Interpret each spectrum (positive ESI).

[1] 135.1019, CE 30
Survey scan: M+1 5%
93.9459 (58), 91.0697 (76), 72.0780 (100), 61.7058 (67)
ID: C6H15O3+; most likely C6H14O3 as [M+H]+. No structure assigned. Much of the strong signal is not assigned to this ion. Retention time: 595 s.

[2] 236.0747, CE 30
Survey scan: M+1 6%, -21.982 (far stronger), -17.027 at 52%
219.0482 (100, C12H11O2S+ (loss of NH3)), 141.0007 (27, C6H5O2S+ (loss of C6H9N)), 122.2315 (5), 73.4865 (5), 59.8991 (6), 58.5543 (5)
ID: Composition C12H14NO2S+; not identified further. Retention time: 593 s.

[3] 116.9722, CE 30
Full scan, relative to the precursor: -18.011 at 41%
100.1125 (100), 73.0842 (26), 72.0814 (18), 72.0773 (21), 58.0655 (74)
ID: Formula: undetermined. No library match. Retention time: 592 s.

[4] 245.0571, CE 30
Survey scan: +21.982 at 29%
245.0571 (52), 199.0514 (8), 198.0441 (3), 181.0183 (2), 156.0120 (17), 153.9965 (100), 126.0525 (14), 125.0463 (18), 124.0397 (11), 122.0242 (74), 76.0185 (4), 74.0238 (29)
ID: Small ions: 124.0397 C6H6NO2+, 74.0238 C2H4NO2+. Formula: undetermined. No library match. Retention time: 600 s.

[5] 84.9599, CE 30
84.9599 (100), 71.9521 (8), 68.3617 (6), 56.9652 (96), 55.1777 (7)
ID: Likely inorganic or metal-containing ion. This scan alone may not settle the call. Retention time: 597 s.

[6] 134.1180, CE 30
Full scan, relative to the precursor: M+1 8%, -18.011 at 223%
92.0908 (8), 90.8964 (8), 72.0810 (100, C4H10N+ (loss of C2H6O2)), 61.9304 (7)
ID: C6H16NO2+; most likely C6H15NO2 as [M+H]+. No structure assigned. Retention time: 596 s.
Structure candidates for C6H15NO2 [M+H]+, most likely first: 2-(2-(Dimethylamino)ethoxy)ethanol, CN(C)CCOCCO: 13% | 2-(3-amino-2-methylpropoxy)ethanol, CC(CN)COCCO: 4% | other: 83%

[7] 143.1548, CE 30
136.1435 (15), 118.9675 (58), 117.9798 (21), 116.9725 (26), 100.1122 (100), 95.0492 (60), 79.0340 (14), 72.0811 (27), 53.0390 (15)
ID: Composition C8H19N2+; not identified further. Much of the strong signal is not assigned to this ion. Retention time: 593 s.

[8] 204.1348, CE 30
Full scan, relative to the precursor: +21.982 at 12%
204.1348 (66, precursor), 187.1081 (21, C8H15N2O3+ (loss of NH3)), 186.1241 (17, C8H16N3O2+ (loss of H2O)), 169.0966 (6), 147.1134 (40, C6H15N2O2+ (loss of C2H3NO)), 141.1026 (10, C7H13N2O+ (loss of CH5NO2)), 130.0867 (48, C6H12NO2+ (loss of C2H6N2O)), 129.1026 (100, C6H13N2O+ (loss of C2H5NO2)), 101.1075 (12, C5H13N2+), 84.0810 (92, C5H10N+), 75.0551 (3)
ID: Tentatively GK dipeptide, NCCCCC(NC(=O)CN)C(=O)O or a related isomer (C8H17N3O3, [M+H]+). Likely class: Carboxylic acids and derivatives. Retention time: 594 s.
Structure candidates for C8H17N3O3 [M+H]+, most likely first: GK dipeptide, NCCCCC(NC(=O)CN)C(=O)O: 51% | lysylglycine, NCCCCC(N)C(=O)NCC(=O)O: 10% | other: 39%

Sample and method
Source: Homo sapiens
Mass spectrometer: Thermo Q Exactive Plus Orbitrap
Material: jejunum lumen supernatant
Method: HILIC, positive mode
Time: time point 20
Run details: factor: Time point 20
Dataset: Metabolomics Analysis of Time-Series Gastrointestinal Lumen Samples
